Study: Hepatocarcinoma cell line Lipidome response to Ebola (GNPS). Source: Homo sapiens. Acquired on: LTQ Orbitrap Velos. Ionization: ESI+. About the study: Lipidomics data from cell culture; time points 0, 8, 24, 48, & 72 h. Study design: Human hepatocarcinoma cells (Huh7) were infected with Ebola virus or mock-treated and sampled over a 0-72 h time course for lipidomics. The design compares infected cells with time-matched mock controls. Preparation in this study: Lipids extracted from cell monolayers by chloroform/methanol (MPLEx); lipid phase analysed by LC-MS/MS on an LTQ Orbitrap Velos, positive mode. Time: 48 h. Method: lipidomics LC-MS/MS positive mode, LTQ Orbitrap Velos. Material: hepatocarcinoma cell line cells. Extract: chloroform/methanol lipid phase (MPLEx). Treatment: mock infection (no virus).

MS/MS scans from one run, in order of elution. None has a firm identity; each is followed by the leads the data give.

add_spectrum(Spectrum=1, Z="1+", RetentionTimeS=1516, PrecursorMz=601.5188, masses=[93.0698, 95.0855, 97.1011, 109.1013, 121.1013, 123.1171, 135.1172, 149.1328, 265.2531, 601.5198], heights=[12, 48, 15, 27, 24, 15, 23, 13, 15, 100], label=["C7H9+", "C7H11+", "C7H13+", "C8H13+", "C9H13+", "C9H15+", "C10H15+", "C11H17+", "C18H33O+", "precursor"])
Annotation: C39H69O4+; most likely C39H70O5 as [M+H-H2O]+. No structure assigned.

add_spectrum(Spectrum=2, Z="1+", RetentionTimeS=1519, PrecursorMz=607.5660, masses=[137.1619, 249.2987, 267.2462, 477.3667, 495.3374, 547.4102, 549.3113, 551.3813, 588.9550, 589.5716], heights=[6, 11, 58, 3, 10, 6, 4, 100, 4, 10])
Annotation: Ion formula C39H75O4+; adduct and structure open. A better scan would help confirm this.

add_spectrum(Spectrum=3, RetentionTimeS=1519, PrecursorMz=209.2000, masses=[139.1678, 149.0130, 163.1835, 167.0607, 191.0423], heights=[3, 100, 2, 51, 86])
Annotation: Tentative composition C13H25N2+. A better scan would help confirm this. Some main peaks are unassigned, so the spectrum may be mixed.

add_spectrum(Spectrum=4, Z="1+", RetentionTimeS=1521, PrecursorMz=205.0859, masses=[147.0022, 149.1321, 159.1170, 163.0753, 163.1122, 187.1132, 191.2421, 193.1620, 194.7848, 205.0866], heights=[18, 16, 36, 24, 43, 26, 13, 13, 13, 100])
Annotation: Tentative composition C12H13O3+. A better scan would help confirm this.

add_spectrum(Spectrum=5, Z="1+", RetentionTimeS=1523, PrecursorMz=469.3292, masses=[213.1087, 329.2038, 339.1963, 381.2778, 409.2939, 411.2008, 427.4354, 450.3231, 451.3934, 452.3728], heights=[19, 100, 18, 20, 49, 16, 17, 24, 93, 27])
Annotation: Tentative composition C28H46NaO4+. Another ion of the same compound would help confirm this.

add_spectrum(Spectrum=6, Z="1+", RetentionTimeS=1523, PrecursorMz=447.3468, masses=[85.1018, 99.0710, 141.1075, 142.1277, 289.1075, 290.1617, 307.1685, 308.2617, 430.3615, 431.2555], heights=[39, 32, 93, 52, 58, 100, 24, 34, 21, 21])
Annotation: Tentative composition C28H47O4+. Some main peaks are unassigned, so the spectrum may be mixed.

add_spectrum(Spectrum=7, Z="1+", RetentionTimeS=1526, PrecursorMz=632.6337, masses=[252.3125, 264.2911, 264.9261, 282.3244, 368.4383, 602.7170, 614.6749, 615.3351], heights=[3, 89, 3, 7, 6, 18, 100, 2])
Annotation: Ion formula C42H82NO2+; adduct and structure open. A better scan would help confirm this. Some main peaks are unassigned, so the spectrum may be mixed.

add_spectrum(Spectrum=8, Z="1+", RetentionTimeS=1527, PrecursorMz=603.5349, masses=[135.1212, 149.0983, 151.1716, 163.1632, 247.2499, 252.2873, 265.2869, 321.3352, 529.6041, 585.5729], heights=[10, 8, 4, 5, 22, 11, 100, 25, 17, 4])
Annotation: Tentative composition C39H71O4+.

add_spectrum(Spectrum=9, Z="1+", RetentionTimeS=1528, PrecursorMz=279.1589, masses=[137.0972, 149.0236, 247.9359, 279.1578], heights=[3, 100, 3, 10], label=["", "C8H5O3+", "", "precursor"])
Annotation: C16H23O4+; most likely C16H22O4 as [M+H]+. No structure assigned. Likely class: Benzene and substituted derivatives.
Structure candidates for C16H22O4 [M+H]+, most likely first: Dibutyl phthalate, CCCCOC(=O)c1ccccc1C(=O)OCCCC (27%); Octyl hydrogen phthalate, CCCCCCCCOC(=O)c1ccccc1C(=O)O (7%); Diisobutyl phthalate, CC(C)COC(=O)c1ccccc1C(=O)OCC(C)C (6%); not listed (60%)

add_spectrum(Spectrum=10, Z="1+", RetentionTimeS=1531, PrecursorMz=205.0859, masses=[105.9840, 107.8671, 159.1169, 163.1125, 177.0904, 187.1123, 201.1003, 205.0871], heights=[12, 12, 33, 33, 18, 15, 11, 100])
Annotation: Tentative composition C12H13O3+. A better scan would help confirm this.

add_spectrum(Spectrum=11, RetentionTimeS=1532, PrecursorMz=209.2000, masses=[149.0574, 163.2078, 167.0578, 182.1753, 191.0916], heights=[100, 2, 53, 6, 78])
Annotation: Tentative composition C13H25N2+. A better scan would help confirm this. Some main peaks are unassigned, so the spectrum may be mixed.

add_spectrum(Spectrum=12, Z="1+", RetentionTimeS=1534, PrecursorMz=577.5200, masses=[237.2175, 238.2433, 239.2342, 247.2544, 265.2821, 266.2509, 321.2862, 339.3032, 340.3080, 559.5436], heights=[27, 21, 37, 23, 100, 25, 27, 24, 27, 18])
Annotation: Ion formula C37H69O4+; adduct and structure open. A better scan would help confirm this. Some main peaks are unassigned, so the spectrum may be mixed.

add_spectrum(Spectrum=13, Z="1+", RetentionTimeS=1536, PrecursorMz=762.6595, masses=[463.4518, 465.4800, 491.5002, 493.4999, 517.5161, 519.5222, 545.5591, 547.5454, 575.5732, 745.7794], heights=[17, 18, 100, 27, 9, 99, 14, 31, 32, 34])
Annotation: Ion formula C47H88NO6+; adduct and structure open. A better scan would help confirm this.

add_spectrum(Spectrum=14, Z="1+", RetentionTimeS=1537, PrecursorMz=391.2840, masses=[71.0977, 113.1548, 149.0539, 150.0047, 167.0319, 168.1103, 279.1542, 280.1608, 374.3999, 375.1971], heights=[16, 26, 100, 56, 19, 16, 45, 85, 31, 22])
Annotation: Tentative composition C24H39O4+. Some main peaks are unassigned, so the spectrum may be mixed.

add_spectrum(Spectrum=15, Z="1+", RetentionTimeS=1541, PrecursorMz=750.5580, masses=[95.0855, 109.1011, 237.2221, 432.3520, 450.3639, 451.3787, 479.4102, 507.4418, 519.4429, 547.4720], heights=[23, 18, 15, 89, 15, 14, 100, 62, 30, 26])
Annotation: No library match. Candidate ion formulas, none certain: C40H82NO7P2+ 0.13. Small ions: 109.1011 C8H13+, 95.0855 C7H11+.
